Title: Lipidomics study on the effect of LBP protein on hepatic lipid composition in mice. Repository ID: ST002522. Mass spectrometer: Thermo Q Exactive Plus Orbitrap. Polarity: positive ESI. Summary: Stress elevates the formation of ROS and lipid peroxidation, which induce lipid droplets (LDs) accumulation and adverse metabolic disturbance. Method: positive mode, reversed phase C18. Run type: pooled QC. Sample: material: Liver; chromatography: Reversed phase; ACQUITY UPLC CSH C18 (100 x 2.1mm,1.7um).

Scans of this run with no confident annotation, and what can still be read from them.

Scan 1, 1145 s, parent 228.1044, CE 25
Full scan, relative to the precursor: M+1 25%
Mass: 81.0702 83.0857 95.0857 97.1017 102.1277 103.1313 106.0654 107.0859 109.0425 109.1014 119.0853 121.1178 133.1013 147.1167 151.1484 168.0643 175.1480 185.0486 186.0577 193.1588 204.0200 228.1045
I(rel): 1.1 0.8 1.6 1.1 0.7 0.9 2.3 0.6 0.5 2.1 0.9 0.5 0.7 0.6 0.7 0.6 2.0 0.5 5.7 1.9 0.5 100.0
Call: Mass differences fit C3H6 to 186.0577. Low-mass fragments fit 147.1167 C11H15+, 133.1013 C10H13+, 119.0853 C9H11+, 109.1014 C8H13+, 107.0859 C8H11+, 106.0654 C7H8N+, 102.1277 C6H16N+, 97.1017 C7H13+, 95.0857 C7H11+, 83.0857 C6H11+, 81.0702 C6H9+. No confident formula. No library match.

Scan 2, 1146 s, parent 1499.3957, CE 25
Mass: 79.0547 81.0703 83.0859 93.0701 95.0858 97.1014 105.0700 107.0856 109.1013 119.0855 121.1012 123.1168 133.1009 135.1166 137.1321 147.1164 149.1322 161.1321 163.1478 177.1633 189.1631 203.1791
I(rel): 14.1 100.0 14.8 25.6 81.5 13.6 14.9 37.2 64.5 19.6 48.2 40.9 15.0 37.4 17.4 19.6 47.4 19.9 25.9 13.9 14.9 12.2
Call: Low-mass fragments fit 163.1478 C12H19+, 161.1321 C12H17+, 149.1322 C11H17+, 147.1164 C11H15+, 137.1321 C10H17+, 135.1166 C10H15+, 133.1009 C10H13+, 123.1168 C9H15+, 121.1012 C9H13+, 119.0855 C9H11+, 109.1013 C8H13+, 107.0856 C8H11+, 105.0700 C8H9+, 97.1014 C7H13+, 95.0858 C7H11+, 93.0701 C7H9+, 83.0859 C6H11+, 81.0703 C6H9+, 79.0547 C6H7+. No confident formula. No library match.

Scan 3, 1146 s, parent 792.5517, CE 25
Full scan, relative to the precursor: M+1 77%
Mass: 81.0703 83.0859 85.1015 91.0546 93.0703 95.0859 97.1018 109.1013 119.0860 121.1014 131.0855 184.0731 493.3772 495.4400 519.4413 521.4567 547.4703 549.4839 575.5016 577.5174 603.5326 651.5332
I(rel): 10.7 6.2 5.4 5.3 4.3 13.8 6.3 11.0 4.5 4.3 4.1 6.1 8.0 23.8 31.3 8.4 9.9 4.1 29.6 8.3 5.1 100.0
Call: Composition C45H79NO8P+; not identified further.

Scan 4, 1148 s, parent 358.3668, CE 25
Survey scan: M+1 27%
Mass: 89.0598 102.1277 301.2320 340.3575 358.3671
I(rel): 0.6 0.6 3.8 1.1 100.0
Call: Composition C22H48NO2+; not identified further.

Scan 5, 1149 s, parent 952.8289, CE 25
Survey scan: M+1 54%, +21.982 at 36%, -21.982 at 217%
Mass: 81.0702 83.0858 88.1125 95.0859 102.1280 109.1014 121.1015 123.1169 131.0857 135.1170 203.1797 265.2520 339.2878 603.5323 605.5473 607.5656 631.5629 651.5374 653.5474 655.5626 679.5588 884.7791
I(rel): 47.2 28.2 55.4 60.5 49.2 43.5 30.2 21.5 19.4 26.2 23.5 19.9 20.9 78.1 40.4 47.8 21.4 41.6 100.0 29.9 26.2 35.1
label: [C6H9+] [C6H11+] - [C7H11+] - [C8H13+] [C9H13+] [C9H15+] [C10H11+] [C10H15+] [C15H23+] [C18H33O+] - - - [C39H75O4+] - [C43H71O4+] - - - -
Call: Best ion formula, uncertain: C61H110NO6+. Class: Glycerolipids.

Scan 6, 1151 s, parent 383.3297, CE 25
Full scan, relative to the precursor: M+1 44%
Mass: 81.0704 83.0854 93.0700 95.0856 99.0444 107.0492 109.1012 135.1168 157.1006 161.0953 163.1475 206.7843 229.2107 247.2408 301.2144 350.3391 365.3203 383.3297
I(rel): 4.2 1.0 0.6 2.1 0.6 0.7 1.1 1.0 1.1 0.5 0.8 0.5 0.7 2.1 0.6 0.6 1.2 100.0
label: [C6H9+] [C6H11+] [C7H9+] [C7H11+] - [C7H7O+] [C8H13+] [C10H15+] [C12H13+] - [C12H19+] - - - - - [C27H41+ (loss of H2O)] [C27H43O+ (precursor)]
Call: Likely formula C27H42O ([M+H]+, ion C27H43O+). Class: Steroids and steroid derivatives.
Chance of each structure: 3,5-cholestadien-7-one, CC(C)CCCC(C)C1CCC2C3C(=O)C=C4C=CCCC4(C)C3CCC12C as [M+H]+ (0.51); CC(C)CCCC(C)C1CCC2C3=CC=C4CC(=O)CCC4(C)C3CCC21C as [M+H]+ (0.13); 7-Oxocholesterol, CC(C)CCCC(C)C1CCC2C3C(=O)C=C4CC(O)CCC4(C)C3CCC12C as [M+H-H2O]+ (0.04); CC(C)CCCC(C)C1CCC2C3C(C=O)=C4C=CCCC4(C)C3CCC12C as [M+H]+ (0.04); other (0.28)

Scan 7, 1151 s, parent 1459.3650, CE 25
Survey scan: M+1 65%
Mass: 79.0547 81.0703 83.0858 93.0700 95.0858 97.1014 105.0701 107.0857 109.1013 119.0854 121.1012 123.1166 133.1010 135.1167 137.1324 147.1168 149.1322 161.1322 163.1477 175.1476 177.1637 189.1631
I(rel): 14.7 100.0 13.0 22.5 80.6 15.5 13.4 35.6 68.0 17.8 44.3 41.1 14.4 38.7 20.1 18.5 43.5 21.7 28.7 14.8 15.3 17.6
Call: Low-mass fragments fit 163.1477 C12H19+, 161.1322 C12H17+, 149.1322 C11H17+, 147.1168 C11H15+, 137.1324 C10H17+, 135.1167 C10H15+, 133.1010 C10H13+, 123.1166 C9H15+, 121.1012 C9H13+, 119.0854 C9H11+, 109.1013 C8H13+, 107.0857 C8H11+, 105.0701 C8H9+, 97.1014 C7H13+, 95.0858 C7H11+, 93.0700 C7H9+, 83.0858 C6H11+, 81.0703 C6H9+, 79.0547 C6H7+. No confident formula. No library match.

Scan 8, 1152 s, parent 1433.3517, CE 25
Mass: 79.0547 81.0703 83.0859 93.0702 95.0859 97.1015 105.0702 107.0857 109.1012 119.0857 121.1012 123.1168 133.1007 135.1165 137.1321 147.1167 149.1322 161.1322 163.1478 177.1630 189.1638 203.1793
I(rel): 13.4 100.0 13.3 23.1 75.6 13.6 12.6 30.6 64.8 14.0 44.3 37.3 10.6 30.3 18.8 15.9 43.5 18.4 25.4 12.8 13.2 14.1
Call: Low-mass fragments fit 163.1478 C12H19+, 161.1322 C12H17+, 149.1322 C11H17+, 147.1167 C11H15+, 137.1321 C10H17+, 135.1165 C10H15+, 133.1007 C10H13+, 123.1168 C9H15+, 121.1012 C9H13+, 119.0857 C9H11+, 109.1012 C8H13+, 107.0857 C8H11+, 105.0702 C8H9+, 97.1015 C7H13+, 95.0859 C7H11+, 93.0702 C7H9+, 83.0859 C6H11+, 81.0703 C6H9+, 79.0547 C6H7+. No confident formula. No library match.

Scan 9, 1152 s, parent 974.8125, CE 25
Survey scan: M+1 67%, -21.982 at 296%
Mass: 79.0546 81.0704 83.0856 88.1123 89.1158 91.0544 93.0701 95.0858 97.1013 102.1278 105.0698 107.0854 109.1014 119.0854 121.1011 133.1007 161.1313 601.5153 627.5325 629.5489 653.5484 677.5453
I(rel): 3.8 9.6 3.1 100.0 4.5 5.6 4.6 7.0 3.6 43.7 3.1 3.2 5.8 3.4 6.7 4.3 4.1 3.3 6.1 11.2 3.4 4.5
label: - [C6H9+] - [C5H14N+] - [C7H7+] [C7H9+] [C7H11+] - [C6H16N+] - - [C8H13+] - [C9H13+] [C10H13+] - - [C39H72NaO4+] - - -
Call: Best ion formula, uncertain: C61H109NNaO6+. Another ion of the same compound would help confirm this.

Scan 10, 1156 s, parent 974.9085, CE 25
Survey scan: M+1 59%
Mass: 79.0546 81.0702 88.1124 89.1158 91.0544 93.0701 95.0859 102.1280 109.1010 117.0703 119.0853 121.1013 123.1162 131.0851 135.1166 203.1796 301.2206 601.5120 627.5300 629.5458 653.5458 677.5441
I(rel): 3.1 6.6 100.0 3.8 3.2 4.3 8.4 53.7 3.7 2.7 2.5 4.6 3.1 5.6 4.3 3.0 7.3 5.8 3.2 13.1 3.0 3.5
label: - [C6H9+] - - - [C7H9+] [C7H11+] - - - - [C9H13+] - [C10H11+] [C10H15+] - - - - - - -
Call: Best ion formula, uncertain: C62H120NO6+. Class: Glycerolipids.

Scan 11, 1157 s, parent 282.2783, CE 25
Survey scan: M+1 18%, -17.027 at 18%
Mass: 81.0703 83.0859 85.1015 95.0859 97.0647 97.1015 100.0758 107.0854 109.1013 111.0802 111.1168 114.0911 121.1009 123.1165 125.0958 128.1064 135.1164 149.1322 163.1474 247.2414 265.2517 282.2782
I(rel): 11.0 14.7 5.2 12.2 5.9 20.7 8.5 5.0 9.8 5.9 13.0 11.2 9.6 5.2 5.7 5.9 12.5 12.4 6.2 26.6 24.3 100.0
label: [C6H9+] [C6H11+] [C6H13+] [C7H11+] [C6H9O+] [C7H13+] [C5H10NO+] [C8H11+] [C8H13+] [C7H11O+] [C8H15+] [C6H12NO+] [C9H13+] [C9H15+] [C8H13O+] [C7H14NO+] [C10H15+] [C11H17+] - [C18H31+ (loss of H2O + NH3)] - [C18H36NO+ (precursor)]
Call: A weak lead: FA 18:1 amide, C18H35NO, [M+H]+.

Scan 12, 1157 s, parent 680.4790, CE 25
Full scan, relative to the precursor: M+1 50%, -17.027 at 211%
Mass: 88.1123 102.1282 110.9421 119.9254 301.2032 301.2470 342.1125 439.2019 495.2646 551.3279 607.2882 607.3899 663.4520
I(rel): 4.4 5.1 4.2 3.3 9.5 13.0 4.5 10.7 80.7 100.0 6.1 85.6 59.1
label: - - - - - - - - [C30H40O4P+] [C34H48O4P+] - [C38H56O4P+ (loss of C4H11N)] [C42H64O4P+ (loss of NH3)]
Call: Likely Tris(2,4-di-tert-butylphenyl)phosphate, CC(C)(C)c1ccc(OP(=O)(Oc2ccc(C(C)(C)C)cc2C(C)(C)C)Oc2ccc(C(C)(C)C)cc2C(C)(C)C)c(C(C)(C)C)c1 or a close isomer (C42H63O4P, [M+NH4]+). Class: Organic phosphoric acids and derivatives.
Chance of each structure for C42H63O4P [M+NH4]+: Tris(2,4-di-tert-butylphenyl)phosphate, CC(C)(C)c1ccc(OP(=O)(Oc2ccc(C(C)(C)C)cc2C(C)(C)C)Oc2ccc(C(C)(C)C)cc2C(C)(C)C)c(C(C)(C)C)c1 (0.36); tris(3,5-ditert-butylphenyl) phosphate, CC(C)(C)c1cc(OP(=O)(Oc2cc(C(C)(C)C)cc(C(C)(C)C)c2)Oc2cc(C(C)(C)C)cc(C(C)(C)C)c2)cc(C(C)(C)C)c1 (0.04); other (0.60)

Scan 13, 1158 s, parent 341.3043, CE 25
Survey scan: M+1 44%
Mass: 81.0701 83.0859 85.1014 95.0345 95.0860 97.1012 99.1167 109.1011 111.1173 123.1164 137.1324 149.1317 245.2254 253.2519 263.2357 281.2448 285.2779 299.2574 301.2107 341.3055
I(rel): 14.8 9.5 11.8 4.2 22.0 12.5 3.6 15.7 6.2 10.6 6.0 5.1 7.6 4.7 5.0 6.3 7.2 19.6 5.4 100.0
label: [C6H9+] [C6H11+] [C6H13+] - [C7H11+] [C7H13+] [C7H15+] [C8H13+] [C8H15+] [C9H15+] [C10H17+] - - - - - - [C18H35O3+ (loss of C3H6)] - [C21H41O3+ (precursor)]
Call: Likely the lipid MG 18:0 (C21H42O4, [M+H-H2O]+).

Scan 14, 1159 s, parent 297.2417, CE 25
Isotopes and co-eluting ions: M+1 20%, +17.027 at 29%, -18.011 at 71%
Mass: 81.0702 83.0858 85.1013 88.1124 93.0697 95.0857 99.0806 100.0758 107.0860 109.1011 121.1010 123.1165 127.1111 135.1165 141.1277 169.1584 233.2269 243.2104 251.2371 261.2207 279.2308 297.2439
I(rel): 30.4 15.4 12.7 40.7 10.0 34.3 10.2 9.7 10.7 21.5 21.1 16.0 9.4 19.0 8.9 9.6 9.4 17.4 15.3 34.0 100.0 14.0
label: [C6H9+] [C6H11+] [C6H13+] - [C7H9+] [C7H11+] [C6H11O+] - [C8H11+] [C8H13+] [C9H13+] [C9H15+] [C8H15O+] [C10H15+] [C9H17O+] [C11H21O+] [C17H29+ (loss of CH2O2 + H2O)] [C18H27+ (loss of 3 H2O)] [C17H31O+ (loss of CH2O2)] [C18H29O+ (loss of 2 H2O)] - [C18H33O3+ (precursor)]
Call: Composition C18H33O3+; not identified further.

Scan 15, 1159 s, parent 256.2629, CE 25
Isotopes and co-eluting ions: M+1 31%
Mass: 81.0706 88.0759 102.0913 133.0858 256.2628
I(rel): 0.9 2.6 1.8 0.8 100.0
label: [C6H9+] [C4H10NO+] [C5H12NO+] - [C16H34NO+ (precursor)]
Call: Likely Palmitamide, CCCCCCCCCCCCCCCC(N)=O or a close isomer (C16H33NO, [M+H]+).
Chance of each structure for C16H33NO [M+H]+: Palmitamide, CCCCCCCCCCCCCCCC(N)=O (0.38); 4-Dodecylmorpholine, CCCCCCCCCCCCN1CCOCC1 (0.05); other (0.57)
